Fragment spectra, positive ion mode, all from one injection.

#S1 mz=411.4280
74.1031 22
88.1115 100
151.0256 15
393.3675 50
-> Ion formula probably C26H55N2O+. A better scan would help confirm this. Elutes at 4.4 min.
Peak assignments: m/z 88.1115 C5H14N+

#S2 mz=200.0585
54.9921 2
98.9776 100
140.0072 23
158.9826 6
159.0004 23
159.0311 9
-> Likely calcium adduct ion: CaC7H14NO3+. Elutes at 3.4 min.

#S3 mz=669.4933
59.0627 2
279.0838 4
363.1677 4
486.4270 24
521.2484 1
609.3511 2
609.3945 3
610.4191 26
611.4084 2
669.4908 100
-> Tentatively the lipid SM 30:1;O2 (C35H71N2O6P, [M+Na]+). Elutes at 4.3 min.
Peak assignments: m/z 669.4908 C35H71N2NaO6P+ precursor | m/z 610.4191 C32H62NNaO6P+ loss of C3H9N

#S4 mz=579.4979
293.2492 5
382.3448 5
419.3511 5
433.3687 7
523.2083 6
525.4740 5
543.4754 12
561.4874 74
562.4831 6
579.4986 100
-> C36H67O5+; most likely C36H66O5 as [M+H]+. No structure assigned. Elutes at 3.8 min.
Peak assignments: m/z 579.4986 C36H67O5+ precursor | m/z 561.4874 C36H65O4+ loss of H2O | m/z 543.4754 C36H63O3+ loss of 2 H2O | m/z 433.3687 C28H49O3+ | m/z 419.3511 C27H47O3+ | m/z 293.2492 C19H33O2+

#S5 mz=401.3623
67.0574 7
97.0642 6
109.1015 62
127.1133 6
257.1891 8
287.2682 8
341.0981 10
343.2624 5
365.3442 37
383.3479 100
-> Ion formula probably C24H49O4+. Another ion of the same compound would help confirm this. Elutes at 3.6 min.

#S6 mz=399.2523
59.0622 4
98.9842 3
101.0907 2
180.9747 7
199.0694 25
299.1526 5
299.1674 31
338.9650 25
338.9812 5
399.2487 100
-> Ion formula probably C18H40O7P+. A better scan would help confirm this. Elutes at 3.5 min.

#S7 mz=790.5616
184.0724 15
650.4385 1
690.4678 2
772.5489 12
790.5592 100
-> Ion formula probably C42H81NO10P+. Class: Glycerophospholipids. Elutes at 3.6 min.
Peak assignments: m/z 790.5592 C42H81NO10P+ precursor | m/z 772.5489 C42H79NO9P+ loss of H2O | m/z 690.4678 C36H69NO9P+ | m/z 650.4385 C33H65NO9P+ | m/z 184.0724 C5H15NO4P+

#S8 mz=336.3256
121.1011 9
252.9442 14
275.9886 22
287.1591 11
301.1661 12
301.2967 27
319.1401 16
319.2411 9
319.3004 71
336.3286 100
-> Ion formula probably C22H42NO+. Elutes at 3.8 min.

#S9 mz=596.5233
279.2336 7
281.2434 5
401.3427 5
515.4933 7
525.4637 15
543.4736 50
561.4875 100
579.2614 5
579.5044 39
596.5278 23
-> Ion formula probably C36H70NO5+. Another ion of the same compound would help confirm this. Elutes at 3.6 min.
Peak assignments: m/z 596.5278 C36H70NO5+ precursor | m/z 561.4875 C36H65O4+ loss of H2O + NH3 | m/z 525.4637 C36H61O2+ loss of H9NO3 | m/z 279.2336 C18H31O2+

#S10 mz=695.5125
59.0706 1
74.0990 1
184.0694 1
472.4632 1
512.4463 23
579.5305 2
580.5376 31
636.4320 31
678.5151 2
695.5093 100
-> The ion is C37H73N2NaO6P+. Another ion of the same compound would help confirm this. Elutes at 4.5 min.

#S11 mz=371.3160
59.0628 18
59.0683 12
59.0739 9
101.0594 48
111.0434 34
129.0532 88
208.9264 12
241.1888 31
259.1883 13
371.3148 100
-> The ion is C22H43O4+. A better scan would help confirm this. Elutes at 4.2 min.

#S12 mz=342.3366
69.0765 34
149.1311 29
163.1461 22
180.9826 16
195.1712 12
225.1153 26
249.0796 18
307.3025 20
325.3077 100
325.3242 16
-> Ion formula probably C21H44NO2+. A better scan would help confirm this. Elutes at 4.0 min.

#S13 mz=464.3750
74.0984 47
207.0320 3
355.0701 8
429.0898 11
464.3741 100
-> The ion is C28H50NO4+. A better scan would help confirm this. Elutes at 4.0 min.

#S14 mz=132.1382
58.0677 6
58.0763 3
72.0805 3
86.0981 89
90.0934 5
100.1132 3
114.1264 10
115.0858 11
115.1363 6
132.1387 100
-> Ion formula probably C7H18NO+. The call may need more than this one scan. Elutes at 3.7 min.

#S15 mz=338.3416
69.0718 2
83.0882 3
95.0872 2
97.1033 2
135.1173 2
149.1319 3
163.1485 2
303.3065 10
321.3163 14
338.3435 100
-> Tentatively the lipid FA 22:1 amide (C22H43NO, [M+H]+). Elutes at 4.4 min.
Peak assignments: m/z 338.3435 C22H44NO+ precursor | m/z 321.3163 C22H41O+ loss of NH3 | m/z 303.3065 C22H39+ loss of H2O + NH3 | m/z 163.1485 C12H19+ | m/z 149.1319 C11H17+ | m/z 135.1173 C10H15+

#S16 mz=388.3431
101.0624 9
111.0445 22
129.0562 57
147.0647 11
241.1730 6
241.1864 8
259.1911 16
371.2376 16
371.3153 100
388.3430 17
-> Likely Di(2-ethylhexyl) adipate, CCCCC(CC)COC(=O)CCCCC(=O)OCC(CC)CCCC (C22H42O4, [M+NH4]+). Class: Fatty Acyls. Elutes at 4.2 min.
Ranked candidates for C22H42O4 [M+NH4]+: Di(2-ethylhexyl) adipate, CCCCC(CC)COC(=O)CCCCC(=O)OCC(CC)CCCC (84%) | Dioctyl adipate, CCCCCCCCOC(=O)CCCCC(=O)OCCCCCCCC (7%) | other (9%)
Peak assignments: m/z 388.3430 C22H46NO4+ precursor | m/z 371.3153 C22H43O4+ loss of NH3 | m/z 259.1911 C14H27O4+ from *OC(=O)CCCCC(=O)OCC(CC)CCCC | m/z 147.0647 C6H11O4+ | m/z 111.0445 C6H7O2+

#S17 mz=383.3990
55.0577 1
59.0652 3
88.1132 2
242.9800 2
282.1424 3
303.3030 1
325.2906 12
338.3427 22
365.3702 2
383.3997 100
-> Ion formula probably C24H51N2O+. A better scan would help confirm this. Elutes at 4.4 min.
Ranked candidates for C24H50N2O [M+H]+: N-[4-(dimethylamino)butyl]octadecanamide, CCCCCCCCCCCCCCCCCC(=O)NCCCCN(C)C (7%) | N-[3-(dimethylamino)propyl]nonadecanamide, CCCCCCCCCCCCCCCCCCC(=O)NCCCN(C)C (4%) | other (89%)
Peak assignments: m/z 383.3997 C24H51N2O+ precursor | m/z 338.3427 C22H44NO+ loss of C2H7N | m/z 88.1132 C5H14N+

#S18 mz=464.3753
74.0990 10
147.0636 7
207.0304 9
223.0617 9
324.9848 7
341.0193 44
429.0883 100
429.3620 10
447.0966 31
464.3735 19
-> Likely siloxane background ion. Elutes at 3.5 min.

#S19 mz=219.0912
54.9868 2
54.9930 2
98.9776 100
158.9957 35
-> Likely metal adduct ion. Elutes at 4.4 min.

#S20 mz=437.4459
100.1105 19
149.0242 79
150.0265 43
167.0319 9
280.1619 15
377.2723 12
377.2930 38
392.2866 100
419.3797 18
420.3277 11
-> The ion is C28H57N2O+. A better scan would help confirm this. Elutes at 4.5 min.

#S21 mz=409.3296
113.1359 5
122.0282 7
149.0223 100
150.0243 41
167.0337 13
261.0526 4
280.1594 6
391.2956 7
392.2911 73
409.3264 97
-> Ion formula probably C23H46NaO4+. Another ion of the same compound would help confirm this. Elutes at 4.0 min.

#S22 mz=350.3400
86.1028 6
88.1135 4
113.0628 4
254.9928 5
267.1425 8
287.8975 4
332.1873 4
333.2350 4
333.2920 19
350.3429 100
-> Small ions: 88.1135 C5H14N+. No formula scored well. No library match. Elutes at 4.3 min.

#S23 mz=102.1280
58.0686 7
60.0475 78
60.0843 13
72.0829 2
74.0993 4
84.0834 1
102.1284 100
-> Ion formula probably C6H16N+. Elutes at 3.7 min.

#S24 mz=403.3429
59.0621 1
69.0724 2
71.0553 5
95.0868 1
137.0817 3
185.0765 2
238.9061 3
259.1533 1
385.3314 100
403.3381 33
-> Tentatively [3-hydroxy-2,2-bis(hydroxymethyl)propyl] octadecanoate, CCCCCCCCCCCCCCCCCC(=O)OCC(CO)(CO)CO or a related isomer (C23H46O5, [M+H]+). Class: Fatty Acyls. Elutes at 3.4 min.
Ranked candidates for C23H46O5 [M+H]+: [3-hydroxy-2,2-bis(hydroxymethyl)propyl] octadecanoate, CCCCCCCCCCCCCCCCCC(=O)OCC(CO)(CO)CO (22%) | CC(CCC(C(=O)OCC(CO)(CO)CO)C(C)CC(C)(C)C)CC(C)(C)C (6%) | other (72%)
Peak assignments: m/z 403.3381 C23H47O5+ precursor | m/z 385.3314 C23H45O4+ loss of H2O

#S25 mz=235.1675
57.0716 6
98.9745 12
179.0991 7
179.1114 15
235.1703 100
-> Ion formula probably C15H23O2+. A better scan would help confirm this. Elutes at 4.3 min.

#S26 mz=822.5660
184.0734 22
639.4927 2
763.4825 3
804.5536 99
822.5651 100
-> Likely the lipid PC 38:6;O (C46H80NO9P, [M+H]+). Elutes at 4.4 min.
Peak assignments: m/z 822.5651 C46H81NO9P+ precursor | m/z 804.5536 C46H79NO8P+ loss of H2O | m/z 184.0734 C5H15NO4P+

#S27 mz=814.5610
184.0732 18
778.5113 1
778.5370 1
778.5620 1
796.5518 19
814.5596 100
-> Ion formula probably C44H81NO10P+. Class: Glycerophospholipids. Elutes at 3.8 min.
Peak assignments: m/z 814.5596 C44H81NO10P+ precursor | m/z 796.5518 C44H79NO9P+ loss of H2O | m/z 778.5370 C44H77NO8P+ loss of 2 H2O | m/z 184.0732 C5H15NO4P+

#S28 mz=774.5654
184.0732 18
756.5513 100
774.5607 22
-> Tentatively the lipid PC 34:2;O (C42H80NO9P, [M+H]+). A better scan would help confirm this. Elutes at 4.0 min.
Peak assignments: m/z 774.5607 C42H81NO9P+ precursor | m/z 756.5513 C42H79NO8P+ loss of H2O | m/z 184.0732 C5H15NO4P+

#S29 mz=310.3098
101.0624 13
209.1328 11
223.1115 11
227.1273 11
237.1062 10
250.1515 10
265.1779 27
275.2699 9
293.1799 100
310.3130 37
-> Ion formula probably C20H40NO+. A better scan would help confirm this. Much of the strong signal is not assigned to this ion. Elutes at 3.6 min.

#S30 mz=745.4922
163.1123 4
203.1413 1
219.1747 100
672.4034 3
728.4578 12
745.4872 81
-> [M+NH4]+ of C44H61N3O6; best candidate, uncertain: CC(C)(C)c1cc(Cn2c(=O)n(Cc3cc(C(C)(C)C)c(O)c(C(C)(C)C)c3)c(=O)n(Cc3cc(C(C)(C)C)c(O)c(C(C)(C)C)c3)c2=O)ccc1O. Class: Benzene and substituted derivatives. Elutes at 4.2 min.
Ranked candidates for C44H61N3O6 [M+NH4]+: CC(C)(C)c1cc(Cn2c(=O)n(Cc3cc(C(C)(C)C)c(O)c(C(C)(C)C)c3)c(=O)n(Cc3cc(C(C)(C)C)c(O)c(C(C)(C)C)c3)c2=O)ccc1O (67%) | other (33%)
Peak assignments: m/z 745.4872 C44H65N4O6+ precursor | m/z 219.1747 C15H23O+

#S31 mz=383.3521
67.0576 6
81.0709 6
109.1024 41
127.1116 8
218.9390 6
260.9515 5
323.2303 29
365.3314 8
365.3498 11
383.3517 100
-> Ion formula probably C24H47O3+. Elutes at 3.6 min.

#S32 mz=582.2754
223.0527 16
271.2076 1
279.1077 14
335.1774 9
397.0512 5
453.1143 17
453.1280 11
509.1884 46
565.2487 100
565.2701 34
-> Ion formula probably C29H46NO7P2+. Elutes at 3.4 min.
Peak assignments: m/z 565.2487 C29H43O7P2+ loss of NH3 | m/z 509.1884 C25H35O7P2+ loss of C4H11N | m/z 223.0527 C11H12O3P+

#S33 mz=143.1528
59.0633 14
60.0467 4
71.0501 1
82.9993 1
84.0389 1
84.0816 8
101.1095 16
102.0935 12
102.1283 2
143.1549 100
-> Small ions: 102.1283 C6H16N+. No formula scored well. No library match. Elutes at 4.4 min.

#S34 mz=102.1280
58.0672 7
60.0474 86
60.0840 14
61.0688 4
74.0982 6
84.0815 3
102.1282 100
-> Ion formula probably C6H16N+. Possibly formed in the source. Elutes at 4.3 min.

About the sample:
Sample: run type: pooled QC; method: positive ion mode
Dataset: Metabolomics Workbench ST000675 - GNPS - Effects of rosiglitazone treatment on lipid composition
